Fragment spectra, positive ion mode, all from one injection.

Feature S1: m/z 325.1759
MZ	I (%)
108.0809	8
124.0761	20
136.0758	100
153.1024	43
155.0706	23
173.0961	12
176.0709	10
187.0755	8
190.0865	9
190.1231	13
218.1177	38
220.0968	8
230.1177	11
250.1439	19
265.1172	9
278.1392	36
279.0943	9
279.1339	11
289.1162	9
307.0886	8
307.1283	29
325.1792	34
Best ion formula, uncertain: C16H25N2O5+. RT 1.9 min.
Peak formulas, by exact mass: 325.1792: C16H25N2O5+ (precursor) | 278.1392: C15H20NO4+ | 250.1439: C14H20NO3+ | 230.1177: C14H16NO2+ | 220.0968: C12H14NO3+ | 218.1177: C13H16NO2+ | 190.1231: C12H16NO+ | 190.0865: C11H12NO2+ | 176.0709: C10H10NO2+ | 173.0961: C12H13O+ | 155.0706: C8H11O3+ | 153.1024: C8H13N2O+ | 136.0758: C8H10NO+ | 124.0761: C7H10NO+ | 108.0809: C7H10N+

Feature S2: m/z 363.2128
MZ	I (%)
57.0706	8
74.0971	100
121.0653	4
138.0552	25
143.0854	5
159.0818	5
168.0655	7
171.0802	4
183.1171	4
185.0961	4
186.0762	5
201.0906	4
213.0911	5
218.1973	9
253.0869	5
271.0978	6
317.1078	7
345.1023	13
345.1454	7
Tentative formulas, best first: C16H31N2O7+ 0.16. Small ions: 138.0552 C7H8NO2+, 74.0971 C4H12N+. RT 1.9 min.

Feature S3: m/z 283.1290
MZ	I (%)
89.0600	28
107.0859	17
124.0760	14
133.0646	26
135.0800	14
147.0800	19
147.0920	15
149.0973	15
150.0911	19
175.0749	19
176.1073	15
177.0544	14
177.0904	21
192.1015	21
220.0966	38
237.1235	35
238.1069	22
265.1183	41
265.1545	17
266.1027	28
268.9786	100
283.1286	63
Best ion formula, uncertain: C13H19N2O5+. RT 1.9 min.
Peak formulas, by exact mass: 283.1286: C13H19N2O5+ (precursor) | 266.1027: C13H16NO5+ | 265.1183: C13H17N2O4+ | 237.1235: C12H17N2O3+ | 220.0966: C12H14NO3+ | 177.0544: C10H9O3+ | 176.1073: C11H14NO+ | 150.0911: C9H12NO+ | 149.0973: C10H13O+ | 147.0920: C9H11N2+ | 135.0800: C9H11O+ | 133.0646: C9H9O+ | 124.0760: C7H10NO+ | 107.0859: C8H11+ | 89.0600: C4H9O2+

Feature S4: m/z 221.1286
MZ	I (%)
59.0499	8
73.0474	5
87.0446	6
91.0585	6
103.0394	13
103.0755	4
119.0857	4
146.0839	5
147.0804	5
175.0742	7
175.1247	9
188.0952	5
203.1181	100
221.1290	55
Ion C12H17N2O2+, likely [M+H]+ of C12H16N2O2; structure open. RT 1.9 min.
Peak formulas, by exact mass: 221.1290: C12H17N2O2+ (precursor) | 203.1181: C12H15N2O+ | 147.0804: C10H11O+ | 119.0857: C9H11+ | 103.0755: C5H11O2+ | 87.0446: C4H7O2+ | 59.0499: C3H7O+

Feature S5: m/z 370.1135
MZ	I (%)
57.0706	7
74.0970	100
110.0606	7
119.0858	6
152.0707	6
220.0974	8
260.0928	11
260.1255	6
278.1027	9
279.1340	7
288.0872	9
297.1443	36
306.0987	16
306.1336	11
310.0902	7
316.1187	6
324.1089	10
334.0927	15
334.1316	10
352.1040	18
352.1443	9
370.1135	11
Ion C16H20NO9+, likely [M+H]+ of C16H19NO9; structure open. RT 2.0 min.
Peak formulas, by exact mass: 370.1135: C16H20NO9+ (precursor) | 352.1040: C16H18NO8+ | 334.0927: C16H16NO7+ | 324.1089: C15H18NO7+ | 306.0987: C15H16NO6+ | 288.0872: C15H14NO5+ | 278.1027: C14H16NO5+ | 260.0928: C14H14NO4+ | 220.0974: C12H14NO3+ | 152.0707: C8H10NO2+ | 119.0858: C9H11+ | 110.0606: C6H8NO+ | 74.0970: C4H12N+ | 57.0706: C4H9+

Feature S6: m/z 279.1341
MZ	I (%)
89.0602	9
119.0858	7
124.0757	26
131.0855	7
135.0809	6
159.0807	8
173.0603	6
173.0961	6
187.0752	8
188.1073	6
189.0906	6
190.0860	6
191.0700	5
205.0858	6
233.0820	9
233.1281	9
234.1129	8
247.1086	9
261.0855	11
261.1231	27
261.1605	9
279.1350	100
Best ion formula, uncertain: C14H19N2O4+. RT 2.0 min.
Peak formulas, by exact mass: 279.1350: C14H19N2O4+ (precursor) | 247.1086: C13H15N2O3+ | 234.1129: C13H16NO3+ | 233.0820: C13H13O4+ | 205.0858: C12H13O3+ | 191.0700: C11H11O3+ | 190.0860: C11H12NO2+ | 188.1073: C12H14NO+ | 187.0752: C12H11O2+ | 173.0961: C12H13O+ | 173.0603: C11H9O2+ | 159.0807: C11H11O+ | 135.0809: C9H11O+ | 131.0855: C10H11+ | 124.0757: C7H10NO+ | 119.0858: C9H11+

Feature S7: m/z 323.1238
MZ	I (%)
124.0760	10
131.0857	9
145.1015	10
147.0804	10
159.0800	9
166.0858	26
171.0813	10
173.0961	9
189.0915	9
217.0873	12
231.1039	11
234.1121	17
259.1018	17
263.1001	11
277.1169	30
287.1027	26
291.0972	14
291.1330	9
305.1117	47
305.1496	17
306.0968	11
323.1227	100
Neutral losses: 2 H2O to 287.1027. Small ions: 145.1015 C11H13+, 131.0857 C10H11+, 124.0760 C7H10NO+. RT 2.0 min.

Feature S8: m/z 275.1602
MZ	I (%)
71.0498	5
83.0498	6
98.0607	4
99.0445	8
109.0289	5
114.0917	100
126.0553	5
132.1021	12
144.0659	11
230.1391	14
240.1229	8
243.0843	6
Ion C12H23N2O5+, likely [M+H]+ of C12H22N2O5; structure open. RT 2.0 min.
Peak formulas, by exact mass: 240.1229: C12H18NO4+ | 230.1391: C11H20NO4+ | 144.0659: C6H10NO3+ | 132.1021: C6H14NO2+ | 126.0553: C6H8NO2+ | 114.0917: C6H12NO+ | 109.0289: C6H5O2+ | 99.0445: C5H7O2+ | 98.0607: C5H8NO+ | 83.0498: C5H7O+ | 71.0498: C4H7O+

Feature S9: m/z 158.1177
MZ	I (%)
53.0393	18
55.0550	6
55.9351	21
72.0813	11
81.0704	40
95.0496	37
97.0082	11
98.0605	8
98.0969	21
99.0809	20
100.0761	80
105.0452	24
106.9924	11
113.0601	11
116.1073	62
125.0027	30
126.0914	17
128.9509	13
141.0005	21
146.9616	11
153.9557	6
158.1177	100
Ion C8H16NO2+, likely [M+H]+ of C8H15NO2; structure open. RT 2.0 min.
Peak formulas, by exact mass: 158.1177: C8H16NO2+ (precursor) | 126.0914: C7H12NO+ | 116.1073: C6H14NO+ | 113.0601: C6H9O2+ | 100.0761: C5H10NO+ | 99.0809: C6H11O+ | 98.0969: C6H12N+ | 98.0605: C5H8NO+ | 95.0496: C6H7O+ | 81.0704: C6H9+ | 72.0813: C4H10N+ | 55.0550: C4H7+ | 53.0393: C4H5+

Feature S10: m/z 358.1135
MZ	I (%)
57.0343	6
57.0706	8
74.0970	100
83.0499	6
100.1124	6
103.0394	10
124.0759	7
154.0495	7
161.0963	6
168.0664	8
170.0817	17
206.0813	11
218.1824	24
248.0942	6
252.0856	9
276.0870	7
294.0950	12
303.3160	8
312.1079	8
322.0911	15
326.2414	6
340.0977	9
Best ion formula, uncertain: C15H20NO9+. RT 2.0 min.
Peak formulas, by exact mass: 312.1079: C14H18NO7+ | 276.0870: C14H14NO5+ | 206.0813: C11H12NO3+ | 170.0817: C8H12NO3+ | 168.0664: C8H10NO3+ | 161.0963: C11H13O+ | 154.0495: C7H8NO3+ | 124.0759: C7H10NO+ | 103.0394: C4H7O3+ | 100.1124: C6H14N+ | 83.0499: C5H7O+ | 74.0970: C4H12N+ | 57.0706: C4H9+ | 57.0343: C3H5O+

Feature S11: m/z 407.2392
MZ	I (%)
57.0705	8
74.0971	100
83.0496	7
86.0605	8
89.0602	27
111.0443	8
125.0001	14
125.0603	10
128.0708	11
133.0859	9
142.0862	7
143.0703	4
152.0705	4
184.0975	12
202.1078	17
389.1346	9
Tentative formulas, best first: C18H35N2O8+ 0.54. If C18H35N2O8+: fragment formulas: 202.1078 C9H16NO4+, 184.0975 C9H14NO3+, 152.0705 C8H10NO2+, 143.0703 C7H11O3+, 142.0862 C7H12NO2+, 133.0859 C6H13O3+, 128.0708 C6H10NO2+, 125.0603 C7H9O2+, 111.0443 C6H7O2+, 89.0602 C4H9O2+, 86.0605 C4H8NO+, 83.0496 C5H7O+, 74.0971 C4H12N+, 57.0705 C4H9+. RT 2.0 min.

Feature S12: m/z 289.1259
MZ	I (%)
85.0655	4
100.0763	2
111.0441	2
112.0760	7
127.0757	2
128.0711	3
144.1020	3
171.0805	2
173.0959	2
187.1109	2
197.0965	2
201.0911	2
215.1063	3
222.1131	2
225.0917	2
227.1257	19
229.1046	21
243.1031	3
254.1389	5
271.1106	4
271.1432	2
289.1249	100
Neutral losses: C2H4O2 to 229.1046. Small ions: 144.1020 C7H14NO2+, 128.0711 C6H10NO2+, 127.0757 C7H11O2+, 112.0760 C6H10NO+, 111.0441 C6H7O2+, 100.0763 C5H10NO+, 85.0655 C5H9O+. RT 2.1 min.

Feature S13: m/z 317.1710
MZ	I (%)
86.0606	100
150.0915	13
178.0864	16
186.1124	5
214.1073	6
Tentatively 4-{5-[(3-carboxypropyl)carbamoyl]pentanamido}butanoic acid, O=C(O)CCCNC(=O)CCCCC(=O)NCCCC(=O)O (C14H24N2O6, [M+H]+). RT 2.1 min.
Possible structures for C14H24N2O6 [M+H]+ (probability): 4-{5-[(3-carboxypropyl)carbamoyl]pentanamido}butanoic acid, O=C(O)CCCNC(=O)CCCCC(=O)NCCCC(=O)O 0.57 | not listed 0.43
Peak formulas, by exact mass: 214.1073: C10H16NO4+ | 186.1124: C9H16NO3+ | 150.0915: C9H12NO+ | 86.0606: C4H8NO+

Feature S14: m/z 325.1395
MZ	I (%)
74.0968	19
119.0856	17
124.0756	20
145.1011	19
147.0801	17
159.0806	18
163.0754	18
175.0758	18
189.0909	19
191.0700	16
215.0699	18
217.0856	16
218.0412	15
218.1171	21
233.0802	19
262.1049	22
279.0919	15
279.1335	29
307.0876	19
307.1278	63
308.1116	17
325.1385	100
Small ions: 159.0806 C11H11O+, 119.0856 C9H11+, 74.0968 C4H12N+. RT 2.1 min.

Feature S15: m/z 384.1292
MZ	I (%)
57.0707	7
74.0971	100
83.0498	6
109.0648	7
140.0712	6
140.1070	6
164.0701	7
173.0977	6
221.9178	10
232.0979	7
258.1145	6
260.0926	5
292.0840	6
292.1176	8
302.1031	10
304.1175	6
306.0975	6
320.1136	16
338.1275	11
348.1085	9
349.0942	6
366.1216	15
Best ion formula, uncertain: C17H22NO9+. RT 2.1 min.
Peak formulas, by exact mass: 348.1085: C17H18NO7+ | 320.1136: C16H18NO6+ | 306.0975: C15H16NO6+ | 302.1031: C16H16NO5+ | 260.0926: C14H14NO4+ | 232.0979: C13H14NO3+ | 140.1070: C8H14NO+ | 140.0712: C7H10NO2+ | 109.0648: C7H9O+ | 83.0498: C5H7O+ | 74.0971: C4H12N+ | 57.0707: C4H9+

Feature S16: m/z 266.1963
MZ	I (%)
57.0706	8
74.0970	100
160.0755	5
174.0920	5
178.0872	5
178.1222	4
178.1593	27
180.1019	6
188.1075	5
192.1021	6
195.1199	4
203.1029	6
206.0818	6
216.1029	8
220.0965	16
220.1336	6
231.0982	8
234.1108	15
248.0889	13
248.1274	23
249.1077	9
Best ion formula, uncertain: C12H28NO5+. This spectrum alone may not be enough to confirm it. RT 2.1 min.
Peak formulas, by exact mass: 57.0706: C4H9+

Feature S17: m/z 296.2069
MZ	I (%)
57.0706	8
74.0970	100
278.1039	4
Tentative formulas, best first: C13H30NO6+ 0.49. Small ions: 74.0970 C4H12N+. RT 2.1 min.

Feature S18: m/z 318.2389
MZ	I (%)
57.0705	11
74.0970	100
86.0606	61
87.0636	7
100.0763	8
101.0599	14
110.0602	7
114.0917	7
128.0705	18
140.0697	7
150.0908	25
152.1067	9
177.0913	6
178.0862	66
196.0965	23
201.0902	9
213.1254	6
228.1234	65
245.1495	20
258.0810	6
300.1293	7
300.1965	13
Best ion formula, uncertain: C15H32N3O4+. RT 2.1 min.
Peak formulas, by exact mass: 245.1495: C11H21N2O4+ | 152.1067: C9H14NO+ | 128.0705: C6H10NO2+ | 114.0917: C6H12NO+ | 110.0602: C6H8NO+ | 101.0599: C5H9O2+ | 100.0763: C5H10NO+ | 86.0606: C4H8NO+ | 74.0970: C4H12N+ | 57.0705: C4H9+

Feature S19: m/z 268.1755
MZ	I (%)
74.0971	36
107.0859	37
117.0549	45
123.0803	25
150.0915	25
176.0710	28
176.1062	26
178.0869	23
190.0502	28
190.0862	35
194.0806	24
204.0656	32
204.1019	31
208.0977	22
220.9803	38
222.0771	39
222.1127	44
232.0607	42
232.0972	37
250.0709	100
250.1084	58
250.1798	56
Best ion formula, uncertain: C11H26NO6+. This spectrum alone may not be enough to confirm it. RT 2.1 min.

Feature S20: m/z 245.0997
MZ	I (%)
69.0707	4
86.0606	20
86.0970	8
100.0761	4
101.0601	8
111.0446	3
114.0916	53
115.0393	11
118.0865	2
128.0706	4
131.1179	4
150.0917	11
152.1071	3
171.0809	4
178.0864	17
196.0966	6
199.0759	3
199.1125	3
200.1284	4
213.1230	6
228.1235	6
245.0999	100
Small ions: 152.1071 C9H14NO+, 150.0917 C9H12NO+, 128.0706 C6H10NO2+, 114.0916 C6H12NO+, 101.0601 C5H9O2+, 100.0761 C5H10NO+, 86.0970 C5H12N+, 86.0606 C4H8NO+. RT 2.1 min.

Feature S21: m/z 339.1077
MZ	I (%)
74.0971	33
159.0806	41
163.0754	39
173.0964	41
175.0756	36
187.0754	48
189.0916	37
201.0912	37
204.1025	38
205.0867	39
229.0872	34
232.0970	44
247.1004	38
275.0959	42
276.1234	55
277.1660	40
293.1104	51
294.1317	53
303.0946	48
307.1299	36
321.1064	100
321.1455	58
Ion C16H19O8+, likely [M+H]+ of C16H18O8; structure open. This scan alone may not settle the call. RT 2.1 min.
Peak formulas, by exact mass: 229.0872: C14H13O3+ | 205.0867: C12H13O3+ | 201.0912: C13H13O2+ | 189.0916: C12H13O2+ | 187.0754: C12H11O2+ | 175.0756: C11H11O2+ | 173.0964: C12H13O+ | 163.0754: C10H11O2+ | 159.0806: C11H11O+

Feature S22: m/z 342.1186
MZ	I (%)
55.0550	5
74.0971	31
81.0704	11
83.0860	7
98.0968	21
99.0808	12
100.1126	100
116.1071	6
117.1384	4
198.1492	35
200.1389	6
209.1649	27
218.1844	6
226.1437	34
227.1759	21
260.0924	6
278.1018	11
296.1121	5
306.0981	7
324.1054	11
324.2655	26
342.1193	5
Ion C15H20NO8+, likely [M+H]+ of C15H19NO8; structure open. RT 2.1 min.
Peak formulas, by exact mass: 342.1193: C15H20NO8+ (precursor) | 306.0981: C15H16NO6+ | 260.0924: C14H14NO4+ | 226.1437: C12H20NO3+ | 116.1071: C6H14NO+ | 100.1126: C6H14N+ | 99.0808: C6H11O+ | 98.0968: C6H12N+ | 83.0860: C6H11+ | 81.0704: C6H9+ | 74.0971: C4H12N+ | 55.0550: C4H7+

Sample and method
Source given for the study: environmental samples
Instrument: Q Exactive HF
Study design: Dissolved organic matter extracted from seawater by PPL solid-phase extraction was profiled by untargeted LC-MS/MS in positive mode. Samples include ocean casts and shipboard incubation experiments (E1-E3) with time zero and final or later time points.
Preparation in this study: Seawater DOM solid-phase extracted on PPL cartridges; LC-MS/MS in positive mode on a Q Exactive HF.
Extract: PPL solid-phase extraction
Method: LC-MS/MS positive mode, Q Exactive HF
Setting: incubation experiment E3
Material: seawater dissolved organic matter
Data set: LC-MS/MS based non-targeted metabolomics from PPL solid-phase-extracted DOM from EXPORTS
Keywords: DOM, LC-MS/MS
